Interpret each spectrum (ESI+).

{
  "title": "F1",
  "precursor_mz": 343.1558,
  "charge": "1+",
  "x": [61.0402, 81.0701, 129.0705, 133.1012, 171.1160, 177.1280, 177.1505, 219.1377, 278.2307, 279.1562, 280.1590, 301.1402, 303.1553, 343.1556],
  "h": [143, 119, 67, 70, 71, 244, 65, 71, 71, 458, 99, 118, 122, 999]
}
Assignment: Low-mass fragments fit 133.1012 C10H13+, 129.0705 C10H9+, 81.0701 C6H9+. Retention 3.2 min.

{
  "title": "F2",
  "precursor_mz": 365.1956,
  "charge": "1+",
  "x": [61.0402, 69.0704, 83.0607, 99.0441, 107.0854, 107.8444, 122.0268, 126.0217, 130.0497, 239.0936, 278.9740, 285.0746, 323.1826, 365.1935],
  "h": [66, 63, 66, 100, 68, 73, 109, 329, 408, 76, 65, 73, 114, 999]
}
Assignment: Low-mass fragments fit 130.0497 C5H8NO3+, 107.0854 C8H11+, 99.0441 C5H7O2+, 83.0607 C4H7N2+, 69.0704 C5H9+. Retention 3.2 min.

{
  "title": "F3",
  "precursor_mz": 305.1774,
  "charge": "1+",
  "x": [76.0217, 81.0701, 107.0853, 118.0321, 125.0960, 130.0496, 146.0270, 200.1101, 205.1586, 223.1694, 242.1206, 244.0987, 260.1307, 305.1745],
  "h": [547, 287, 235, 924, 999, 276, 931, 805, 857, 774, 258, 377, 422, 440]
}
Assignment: Tentative composition C18H25O4+. Some main peaks are unassigned, so the spectrum may be mixed. Retention 3.3 min.

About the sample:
Organism: Rattus norvegicus
Acquired on: Q Exactive
Preparation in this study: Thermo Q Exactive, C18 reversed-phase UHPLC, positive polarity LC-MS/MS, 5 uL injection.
Sample: method: C18 RP-UHPLC, Q Exactive, positive mode; material: urine
Tags: Urine, Plasma, metabolomics
Accession: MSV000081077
